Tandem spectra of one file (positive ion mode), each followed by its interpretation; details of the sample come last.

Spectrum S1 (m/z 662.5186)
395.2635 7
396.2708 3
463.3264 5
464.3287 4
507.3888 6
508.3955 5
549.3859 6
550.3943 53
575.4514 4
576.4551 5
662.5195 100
Ranked ion formulas (unconfirmed): C36H72NO9+, score 0.24. Retention time: 15.2 min.

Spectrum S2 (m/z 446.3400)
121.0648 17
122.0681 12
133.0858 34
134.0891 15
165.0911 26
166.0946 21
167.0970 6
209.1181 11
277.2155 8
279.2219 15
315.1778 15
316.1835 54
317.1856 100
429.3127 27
Precursor loses NH3 to 429.3127. Retention time: 15.2 min.

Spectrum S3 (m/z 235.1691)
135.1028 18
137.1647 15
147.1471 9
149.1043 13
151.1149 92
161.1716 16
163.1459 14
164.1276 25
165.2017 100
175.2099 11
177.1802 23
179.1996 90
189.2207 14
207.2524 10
Best ion formula, uncertain: C15H23O2+. A better scan would help confirm this. Some main peaks are unassigned, so the spectrum may be mixed. Retention time: 15.6 min.

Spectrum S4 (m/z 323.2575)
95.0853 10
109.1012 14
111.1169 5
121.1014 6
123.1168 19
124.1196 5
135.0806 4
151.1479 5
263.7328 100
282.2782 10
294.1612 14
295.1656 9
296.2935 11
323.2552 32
Best ion formula, uncertain: C20H35O3+. Some main peaks are unassigned, so the spectrum may be mixed. Retention time: 16.3 min.

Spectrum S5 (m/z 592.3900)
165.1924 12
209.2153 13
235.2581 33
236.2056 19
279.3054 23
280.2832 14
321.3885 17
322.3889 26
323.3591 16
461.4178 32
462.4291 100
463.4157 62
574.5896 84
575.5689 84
Not annotated. Retention time: 16.4 min.

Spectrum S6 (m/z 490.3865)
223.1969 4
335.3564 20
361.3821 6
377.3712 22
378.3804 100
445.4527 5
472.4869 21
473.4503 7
Best ion formula, uncertain: C30H52NO4+. Retention time: 17.2 min.

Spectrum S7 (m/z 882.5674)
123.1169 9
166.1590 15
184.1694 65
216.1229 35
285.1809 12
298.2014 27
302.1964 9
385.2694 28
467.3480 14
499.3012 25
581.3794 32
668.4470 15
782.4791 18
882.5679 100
Small ions: 166.1590 C11H20N+, 123.1169 C9H15+. Retention time: 17.2 min.

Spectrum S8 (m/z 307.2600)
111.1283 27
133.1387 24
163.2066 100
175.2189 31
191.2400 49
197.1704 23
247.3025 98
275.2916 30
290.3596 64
Composition C20H35O2+; not identified further. A better scan would help confirm this. Some main peaks are unassigned, so the spectrum may be mixed. Retention time: 17.7 min.

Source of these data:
Source: Homo sapiens
Instrument: LTQ Orbitrap Velos
Sample metadata: material: primary human airway epithelial cells; time: 12 h; method: lipidomics LC-MS/MS positive mode, HSS T3 column, LTQ Orbitrap Velos; treatment: mock infection
Project: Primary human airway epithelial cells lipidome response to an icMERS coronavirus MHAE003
